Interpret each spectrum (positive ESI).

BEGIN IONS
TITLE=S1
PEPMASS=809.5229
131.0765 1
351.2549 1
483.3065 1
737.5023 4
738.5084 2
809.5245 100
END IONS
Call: Ion formula probably C39H78NaO15+. This ion alone may not settle the call. (p = 0.66). Retention time: 396 s.

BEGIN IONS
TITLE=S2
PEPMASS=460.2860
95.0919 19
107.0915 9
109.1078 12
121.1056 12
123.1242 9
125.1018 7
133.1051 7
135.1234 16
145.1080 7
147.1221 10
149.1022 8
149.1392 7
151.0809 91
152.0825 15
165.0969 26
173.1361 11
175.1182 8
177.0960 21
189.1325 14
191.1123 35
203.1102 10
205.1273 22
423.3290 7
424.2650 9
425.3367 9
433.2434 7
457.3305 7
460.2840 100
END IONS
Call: Precursor loses 2 H2O to 424.2650. Fragments with one fitting formula: 149.1392 C5H17N4O+, 145.1080 C5H13N4O+. Formula: undetermined. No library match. Retention time: 398 s.

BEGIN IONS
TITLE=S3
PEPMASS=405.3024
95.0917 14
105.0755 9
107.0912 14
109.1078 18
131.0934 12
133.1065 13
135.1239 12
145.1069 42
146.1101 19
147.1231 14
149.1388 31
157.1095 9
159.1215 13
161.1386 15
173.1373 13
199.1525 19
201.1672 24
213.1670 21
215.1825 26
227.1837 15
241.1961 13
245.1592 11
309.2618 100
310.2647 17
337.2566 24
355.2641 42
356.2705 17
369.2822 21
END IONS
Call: Likely methyl (3alpha)-3-hydroxy-12-oxocholan-24-oate, COC(=O)CCC(C)C1CCC2C3CCC4CC(O)CCC4(C)C3CC(=O)C12C or a close isomer (C25H40O4, [M+H]+). Retention time: 402 s.

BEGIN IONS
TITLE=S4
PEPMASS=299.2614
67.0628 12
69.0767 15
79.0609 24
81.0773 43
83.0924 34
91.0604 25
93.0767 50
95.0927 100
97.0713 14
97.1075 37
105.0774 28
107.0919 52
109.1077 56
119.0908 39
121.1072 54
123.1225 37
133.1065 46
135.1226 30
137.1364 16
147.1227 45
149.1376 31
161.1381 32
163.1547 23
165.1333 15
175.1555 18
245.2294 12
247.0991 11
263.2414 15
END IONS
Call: Ion formula probably C18H35O3+. This ion alone may not settle the call. Some main peaks are unassigned, so the spectrum may be mixed. Retention time: 405 s.

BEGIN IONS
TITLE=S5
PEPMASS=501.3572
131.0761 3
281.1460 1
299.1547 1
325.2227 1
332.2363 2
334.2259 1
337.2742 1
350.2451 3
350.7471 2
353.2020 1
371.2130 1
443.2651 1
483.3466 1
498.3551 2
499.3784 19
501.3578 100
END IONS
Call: Ion formula probably C29H50NaO5+. This ion alone may not settle the call. Retention time: 408 s.

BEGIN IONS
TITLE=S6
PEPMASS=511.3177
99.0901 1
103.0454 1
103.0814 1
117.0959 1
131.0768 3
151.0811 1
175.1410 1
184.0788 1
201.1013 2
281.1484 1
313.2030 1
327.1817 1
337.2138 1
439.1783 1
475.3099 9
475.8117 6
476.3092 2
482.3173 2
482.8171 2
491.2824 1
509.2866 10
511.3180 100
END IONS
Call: Composition C26H49NaO6P+; not identified further. This ion alone may not settle the call. Retention time: 410 s.

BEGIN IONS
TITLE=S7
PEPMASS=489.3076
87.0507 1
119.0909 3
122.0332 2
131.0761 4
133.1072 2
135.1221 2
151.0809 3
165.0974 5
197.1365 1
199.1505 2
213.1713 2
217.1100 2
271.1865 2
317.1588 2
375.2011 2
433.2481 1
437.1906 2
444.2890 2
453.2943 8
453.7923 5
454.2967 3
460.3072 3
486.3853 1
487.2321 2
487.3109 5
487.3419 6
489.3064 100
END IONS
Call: Precursor loses CH3NO to 444.2890, C4H8 to 433.2481. Formula: undetermined. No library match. Retention time: 412 s.

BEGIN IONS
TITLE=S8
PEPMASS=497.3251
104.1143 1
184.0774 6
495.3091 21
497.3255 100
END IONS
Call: Ion formula probably C29H46NaO5+. A better scan would help confirm this. Retention time: 413 s.

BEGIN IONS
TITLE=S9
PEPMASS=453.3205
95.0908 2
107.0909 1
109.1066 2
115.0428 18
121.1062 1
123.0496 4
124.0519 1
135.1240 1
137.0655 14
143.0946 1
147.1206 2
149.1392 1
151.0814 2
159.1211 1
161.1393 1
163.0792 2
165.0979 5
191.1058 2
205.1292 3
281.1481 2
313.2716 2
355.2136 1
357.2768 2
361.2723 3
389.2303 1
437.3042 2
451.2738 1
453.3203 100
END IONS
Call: Composition C24H46NaO6+; not identified further. A better scan would help confirm this. Retention time: 413 s.

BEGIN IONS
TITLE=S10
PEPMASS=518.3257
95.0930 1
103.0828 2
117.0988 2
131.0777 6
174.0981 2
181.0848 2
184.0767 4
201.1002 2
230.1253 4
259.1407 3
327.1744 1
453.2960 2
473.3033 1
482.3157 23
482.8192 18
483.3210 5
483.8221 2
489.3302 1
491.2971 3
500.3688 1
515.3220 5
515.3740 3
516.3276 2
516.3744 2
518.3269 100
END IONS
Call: Ion formula probably C26H49NO7P+. A better scan would help confirm this. Retention time: 422 s.

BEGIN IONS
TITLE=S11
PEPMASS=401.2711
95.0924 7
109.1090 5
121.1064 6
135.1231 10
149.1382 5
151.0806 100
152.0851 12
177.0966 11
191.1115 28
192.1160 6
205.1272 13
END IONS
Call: Ion formula probably C25H37O4+. Some main peaks are unassigned, so the spectrum may be mixed. Retention time: 428 s.

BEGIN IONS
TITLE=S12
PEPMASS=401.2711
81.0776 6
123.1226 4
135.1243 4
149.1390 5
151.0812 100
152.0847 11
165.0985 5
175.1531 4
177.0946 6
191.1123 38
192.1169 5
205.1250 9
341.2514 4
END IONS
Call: Ion formula probably C23H38NaO4+. This ion alone may not settle the call. Some main peaks are unassigned, so the spectrum may be mixed. Retention time: 431 s.

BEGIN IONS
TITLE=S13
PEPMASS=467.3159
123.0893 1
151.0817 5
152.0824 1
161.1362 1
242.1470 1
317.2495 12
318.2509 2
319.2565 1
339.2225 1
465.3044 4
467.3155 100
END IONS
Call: Ion formula probably C28H44NaO4+. A better scan would help confirm this. Retention time: 435 s.

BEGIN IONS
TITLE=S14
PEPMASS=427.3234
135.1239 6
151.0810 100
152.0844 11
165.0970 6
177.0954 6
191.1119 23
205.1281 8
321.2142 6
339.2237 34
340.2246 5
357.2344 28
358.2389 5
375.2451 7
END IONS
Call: C28H43O3+; most likely C28H42O3 as [M+H]+. No structure assigned. Some main peaks are unassigned, so the spectrum may be mixed. Retention time: 435 s.

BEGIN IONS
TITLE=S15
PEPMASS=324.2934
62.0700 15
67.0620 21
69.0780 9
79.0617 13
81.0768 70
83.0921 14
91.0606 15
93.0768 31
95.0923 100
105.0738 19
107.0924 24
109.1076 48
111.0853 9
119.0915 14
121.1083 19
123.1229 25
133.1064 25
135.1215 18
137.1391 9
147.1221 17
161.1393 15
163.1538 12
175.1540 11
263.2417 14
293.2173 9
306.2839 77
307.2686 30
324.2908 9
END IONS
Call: Ion formula probably C20H38NO2+. A better scan would help confirm this. Some main peaks are unassigned, so the spectrum may be mixed. Retention time: 435 s.

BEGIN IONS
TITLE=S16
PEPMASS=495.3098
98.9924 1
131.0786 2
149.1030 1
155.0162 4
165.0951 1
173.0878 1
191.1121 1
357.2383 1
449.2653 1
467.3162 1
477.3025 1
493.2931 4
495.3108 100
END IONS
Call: Composition C24H48O8P+; not identified further. A better scan would help confirm this. Retention time: 436 s.

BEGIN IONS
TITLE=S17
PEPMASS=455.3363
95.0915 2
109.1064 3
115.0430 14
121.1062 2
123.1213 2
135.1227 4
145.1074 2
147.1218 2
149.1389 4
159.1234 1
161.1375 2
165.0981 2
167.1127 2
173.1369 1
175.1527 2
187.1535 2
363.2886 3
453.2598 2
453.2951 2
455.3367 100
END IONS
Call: Ion formula probably C24H48NaO6+. A better scan would help confirm this. Retention time: 438 s.

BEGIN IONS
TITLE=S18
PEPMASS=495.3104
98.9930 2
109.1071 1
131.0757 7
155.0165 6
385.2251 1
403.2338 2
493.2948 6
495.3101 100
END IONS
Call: Ion formula probably C26H43N2O7+. A better scan would help confirm this. Retention time: 438 s.

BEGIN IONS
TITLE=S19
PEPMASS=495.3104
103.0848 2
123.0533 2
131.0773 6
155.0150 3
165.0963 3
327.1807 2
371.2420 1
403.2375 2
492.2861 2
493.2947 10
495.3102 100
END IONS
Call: Composition C24H48O8P+; not identified further. A better scan would help confirm this. Retention time: 443 s.

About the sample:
Organism: Mus musculus
MS platform: impact
Extract: 50% methanol
Latitude and longitude as deposited: 32.84 N, 117.26 W
Treatment: Trypanosoma cruzi infection (CL+Luc)
Method: LC-MS C18 positive ESI, maXis Impact
Material: feces
Infection phase: post
Health: Chagas disease (infected)
Time: day 3 post-infection
